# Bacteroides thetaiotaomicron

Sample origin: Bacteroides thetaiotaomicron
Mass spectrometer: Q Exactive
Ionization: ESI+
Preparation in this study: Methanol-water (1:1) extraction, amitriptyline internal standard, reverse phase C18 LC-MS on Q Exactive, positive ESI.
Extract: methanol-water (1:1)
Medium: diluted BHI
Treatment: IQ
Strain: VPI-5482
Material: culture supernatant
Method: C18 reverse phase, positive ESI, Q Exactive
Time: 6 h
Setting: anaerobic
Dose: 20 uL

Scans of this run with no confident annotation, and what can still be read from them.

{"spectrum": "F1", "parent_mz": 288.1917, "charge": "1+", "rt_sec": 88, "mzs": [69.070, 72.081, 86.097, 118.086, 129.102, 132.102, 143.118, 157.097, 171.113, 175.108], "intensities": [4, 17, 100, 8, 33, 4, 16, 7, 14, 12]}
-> Tentatively Ile-Gly-Val, CCC(C)C(N)C(=O)NCC(=O)NC(C(=O)O)C(C)C or a related isomer (C13H25N3O4, [M+H]+).
Candidates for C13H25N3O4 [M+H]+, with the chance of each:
Ile-Gly-Val, CCC(C)C(N)C(=O)NCC(=O)NC(C(=O)O)C(C)C, p=0.57
Leu-Gly-Val, CC(C)CC(N)C(=O)NCC(=O)NC(C(=O)O)C(C)C, p=0.06
something else, p=0.37
Fragment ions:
175.108 C7H15N2O3+ (loss of C6H11NO)
171.113 C8H15N2O2+ (loss of C5H11NO2)
157.097 C7H13N2O2+ (loss of C6H13NO2)
143.118 C7H15N2O+ (loss of C6H11NO3)
132.102 C6H14NO2+ (loss of C7H12N2O2)
129.102 C6H13N2O+ (loss of C7H13NO3)
118.086 C5H12NO2+ (loss of C8H14N2O2)
86.097 C5H12N+
72.081 C4H10N+
69.070 C5H9+

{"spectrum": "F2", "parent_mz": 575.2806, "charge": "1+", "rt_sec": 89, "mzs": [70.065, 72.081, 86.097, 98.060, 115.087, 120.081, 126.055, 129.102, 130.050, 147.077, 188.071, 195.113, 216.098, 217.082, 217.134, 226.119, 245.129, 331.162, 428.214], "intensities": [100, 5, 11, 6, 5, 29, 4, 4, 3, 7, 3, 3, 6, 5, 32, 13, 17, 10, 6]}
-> Likely NC(=O)CCC(NC(=O)C1CCCN1C(=O)C1CCCN1C(=O)C(N)Cc1ccccc1)C(=O)NC(CO)C(=O)O or a close isomer (C27H38N6O8, [M+H]+). Likely class: Polypeptides.
Candidates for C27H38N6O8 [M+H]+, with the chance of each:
NC(=O)CCC(NC(=O)C1CCCN1C(=O)C1CCCN1C(=O)C(N)Cc1ccccc1)C(=O)NC(CO)C(=O)O, p=0.73
something else, p=0.27
Fragment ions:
428.214 C18H30N5O7+ (loss of C9H9NO)
331.162 C13H23N4O6+
245.129 C14H17N2O2+
226.119 C10H16N3O3+
217.134 C13H17N2O+
217.082 C8H13N2O5+
216.098 C8H14N3O4+
147.077 C5H11N2O3+
120.081 C8H10N+
115.087 C5H11N2O+
98.060 C5H8NO+
86.097 C5H12N+
72.081 C4H10N+
70.065 C4H8N+

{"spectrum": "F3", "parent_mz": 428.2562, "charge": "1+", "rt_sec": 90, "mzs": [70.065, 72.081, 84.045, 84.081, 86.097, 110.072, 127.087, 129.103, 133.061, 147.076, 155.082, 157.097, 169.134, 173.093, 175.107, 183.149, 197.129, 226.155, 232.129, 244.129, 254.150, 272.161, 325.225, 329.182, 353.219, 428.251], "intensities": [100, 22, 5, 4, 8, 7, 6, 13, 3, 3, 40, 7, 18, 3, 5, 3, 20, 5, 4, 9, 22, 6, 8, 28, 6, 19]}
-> Small ions: 169.134 C9H17N2O+, 157.097 C7H13N2O2+, 155.082 C7H11N2O2+, 129.103 C6H13N2O+, 127.087 C6H11N2O+, 110.072 C5H8N3+, 86.097 C5H12N+, 72.081 C4H10N+, 70.065 C4H8N+. Commonly read as 70.065 (proline immonium), though other structures fit. No confident formula. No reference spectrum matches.
